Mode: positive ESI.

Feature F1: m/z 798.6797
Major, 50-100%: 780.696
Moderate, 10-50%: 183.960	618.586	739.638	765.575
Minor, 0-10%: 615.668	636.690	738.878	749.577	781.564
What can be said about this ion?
Ion formula C47H92NO8+; adduct and structure open. This scan alone may not settle the call. Retention time: 23.9 min.

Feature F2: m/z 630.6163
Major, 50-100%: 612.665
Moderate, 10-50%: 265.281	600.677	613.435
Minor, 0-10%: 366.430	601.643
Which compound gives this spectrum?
Reads as inorganic or metal-containing ion. Estimated probability 0.80. Retention time: 24.2 min.

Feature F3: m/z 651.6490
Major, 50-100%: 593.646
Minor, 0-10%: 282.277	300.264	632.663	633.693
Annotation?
Reads as inorganic or metal-containing ion. This scan alone may not settle the call. Estimated probability 0.78. Retention time: 23.7 min.

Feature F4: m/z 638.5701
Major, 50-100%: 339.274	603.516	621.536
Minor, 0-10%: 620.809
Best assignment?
Reads as inorganic or metal-containing ion. Estimated probability 0.80. Retention time: 23.2 min.

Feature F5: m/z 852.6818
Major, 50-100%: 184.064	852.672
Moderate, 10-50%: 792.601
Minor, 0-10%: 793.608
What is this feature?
Best ion formula, uncertain: C50H95NO7P+. This scan alone may not settle the call. Estimated probability 0.71. Retention time: 23.8 min.
Assigned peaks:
793.608 = C47H86O7P+ (loss of C3H9N)
792.601 = C47H85O7P+•

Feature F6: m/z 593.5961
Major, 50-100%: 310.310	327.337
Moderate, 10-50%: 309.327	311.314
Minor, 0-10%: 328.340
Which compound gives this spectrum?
Likely CCCCCCCCCCCCCCCCCC(=O)NCCNC(=O)CCCCCCCCCCCCCCCCC or a close isomer (C38H76N2O2, [M+H]+). Likely class: Fatty Acyls. Estimated probability 0.75. Retention time: 23.7 min.
Assigned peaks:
327.337 = C20H43N2O+
310.310 = C20H40NO+
309.327 = C20H41N2+
Possible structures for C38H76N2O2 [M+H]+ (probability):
CCCCCCCCCCCCCCCCCC(=O)NCCNC(=O)CCCCCCCCCCCCCCCCC 75%
not listed 25%

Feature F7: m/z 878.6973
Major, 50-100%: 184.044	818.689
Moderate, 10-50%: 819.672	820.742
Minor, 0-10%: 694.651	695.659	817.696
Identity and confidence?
Best ion formula, uncertain: C52H97NO7P+. Retention time: 23.8 min.

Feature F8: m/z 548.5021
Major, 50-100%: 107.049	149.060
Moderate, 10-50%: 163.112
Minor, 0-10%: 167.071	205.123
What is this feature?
Likely Irganox 1076, CCCCCCCCCCCCCCCCCCOC(=O)CCc1cc(C(C)(C)C)c(O)c(C(C)(C)C)c1 or a close isomer (C35H62O3, [M+NH4]+). Likely class: Fatty Acyls. Estimated probability 0.81. Retention time: 23.2 min.
Assigned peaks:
205.123 = C13H17O2+
167.071 = C9H11O3+
163.112 = C11H15O+
149.060 = C9H9O2+
107.049 = C7H7O+
Possible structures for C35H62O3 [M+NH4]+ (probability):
Irganox 1076, CCCCCCCCCCCCCCCCCCOC(=O)CCc1cc(C(C)(C)C)c(O)c(C(C)(C)C)c1 81%
not listed 19%

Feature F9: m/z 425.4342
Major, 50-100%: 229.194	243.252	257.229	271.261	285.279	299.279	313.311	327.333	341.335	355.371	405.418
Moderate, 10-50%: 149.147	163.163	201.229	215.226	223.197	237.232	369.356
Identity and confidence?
Ion formula C28H57O2+; adduct and structure open. Much of the strong signal is not assigned to this ion. Retention time: 24.1 min.

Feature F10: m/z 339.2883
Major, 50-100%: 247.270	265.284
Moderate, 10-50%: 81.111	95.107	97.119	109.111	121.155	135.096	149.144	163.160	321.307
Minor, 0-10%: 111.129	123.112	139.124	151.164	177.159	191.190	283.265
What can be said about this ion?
Best ion formula, uncertain: C21H39O3+. This scan alone may not settle the call. Much of the strong signal is not assigned to this ion. Retention time: 23.3 min.

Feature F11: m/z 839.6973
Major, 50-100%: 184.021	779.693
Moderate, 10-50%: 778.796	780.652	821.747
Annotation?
Best ion formula, uncertain: C49H96N2O6P+. This scan alone may not settle the call. Much of the strong signal is not assigned to this ion. Retention time: 23.2 min.

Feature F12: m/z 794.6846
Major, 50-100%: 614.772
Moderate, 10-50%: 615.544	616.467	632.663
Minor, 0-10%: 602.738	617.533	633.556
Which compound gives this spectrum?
Ion formula C48H92NO7+; adduct and structure open. This scan alone may not settle the call. Much of the strong signal is not assigned to this ion. Retention time: 24.3 min.

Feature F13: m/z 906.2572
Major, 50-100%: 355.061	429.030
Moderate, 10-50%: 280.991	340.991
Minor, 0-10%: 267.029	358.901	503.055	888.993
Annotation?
Reads as siloxane background ion. This scan alone may not settle the call. Estimated probability 0.93. Retention time: 24.0 min.

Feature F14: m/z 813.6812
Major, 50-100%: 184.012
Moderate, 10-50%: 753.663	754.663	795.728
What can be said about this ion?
A weak lead: SM 42:2;O2, C47H93N2O6P, [M+H]+. This scan alone may not settle the call. Estimated probability 0.61. Retention time: 23.5 min.
Assigned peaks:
753.663 = C45H90N2O4P+ (loss of C2H4O2)

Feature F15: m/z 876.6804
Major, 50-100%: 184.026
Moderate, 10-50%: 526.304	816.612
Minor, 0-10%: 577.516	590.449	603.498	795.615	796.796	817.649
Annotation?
Best ion formula, uncertain: C52H95NO7P+. This scan alone may not settle the call. Much of the strong signal is not assigned to this ion. Retention time: 23.6 min.

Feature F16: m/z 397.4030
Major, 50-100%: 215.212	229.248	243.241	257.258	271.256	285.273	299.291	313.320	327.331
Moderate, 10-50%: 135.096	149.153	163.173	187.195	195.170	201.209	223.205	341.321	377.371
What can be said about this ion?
Best ion formula, uncertain: C26H53O2+. Much of the strong signal is not assigned to this ion. Retention time: 23.0 min.

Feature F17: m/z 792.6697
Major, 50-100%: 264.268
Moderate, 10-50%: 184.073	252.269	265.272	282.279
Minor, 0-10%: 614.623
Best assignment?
A weak lead: HexCer 42:2;O2, C48H91NO8, [M+H-H2O]+. Estimated probability 0.69. Retention time: 23.3 min.
Assigned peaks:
614.623 = C42H80NO+ (loss of C6H10O6)
282.279 = C18H36NO+
264.268 = C18H34N+
252.269 = C17H34N+
184.073 = C9H12O4+•

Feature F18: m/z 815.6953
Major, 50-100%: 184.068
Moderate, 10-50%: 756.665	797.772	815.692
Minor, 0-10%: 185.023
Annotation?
Best ion formula, uncertain: C47H96N2O6P+. Retention time: 23.4 min.

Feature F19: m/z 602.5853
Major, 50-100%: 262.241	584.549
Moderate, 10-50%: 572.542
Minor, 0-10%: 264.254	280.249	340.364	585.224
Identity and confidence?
Ion formula C40H76NO2+; adduct and structure open. This scan alone may not settle the call. Retention time: 23.5 min.

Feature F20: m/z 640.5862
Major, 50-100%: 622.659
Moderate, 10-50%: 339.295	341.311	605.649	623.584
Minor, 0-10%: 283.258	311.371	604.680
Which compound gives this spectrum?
Ion formula C39H78NO5+; adduct and structure open. Retention time: 24.2 min.

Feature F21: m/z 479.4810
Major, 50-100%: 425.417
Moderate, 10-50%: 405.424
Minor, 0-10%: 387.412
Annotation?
Best ion formula, uncertain: C32H63O2+. This ion alone may not settle the call. Much of the strong signal is not assigned to this ion. Retention time: 24.1 min.

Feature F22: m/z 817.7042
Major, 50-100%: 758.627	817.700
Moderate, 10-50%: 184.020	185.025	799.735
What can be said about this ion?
Best ion formula, uncertain: C47H96N2O6P+. The selected precursor is its M+2 isotope peak. Estimated probability 0.59. Retention time: 24.2 min.

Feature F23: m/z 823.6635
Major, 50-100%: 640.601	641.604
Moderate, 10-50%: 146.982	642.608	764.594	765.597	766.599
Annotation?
Ion formula C46H93N2NaO6P+; adduct and structure open. Likely class: Sphingolipids. Estimated probability 0.98. Retention time: 23.5 min.
Assigned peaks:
764.594 = C43H84NNaO6P+ (loss of C3H9N)
146.982 = C2H5NaO4P+

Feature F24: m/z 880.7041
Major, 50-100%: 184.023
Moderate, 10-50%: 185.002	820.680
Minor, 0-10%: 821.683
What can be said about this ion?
Best ion formula, uncertain: C52H97NO7P+. The selected precursor is its M+2 isotope peak. Retention time: 23.8 min.

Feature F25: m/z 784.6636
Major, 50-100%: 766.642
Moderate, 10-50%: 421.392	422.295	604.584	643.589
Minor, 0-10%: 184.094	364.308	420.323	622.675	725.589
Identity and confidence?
Best ion formula, uncertain: C46H90NO8+. This scan alone may not settle the call. Retention time: 23.4 min.

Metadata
Organism or sample type: Homo sapiens
Extract: modified Folch chloroform/methanol
Method: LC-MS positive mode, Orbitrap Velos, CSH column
Material: plasma
Project: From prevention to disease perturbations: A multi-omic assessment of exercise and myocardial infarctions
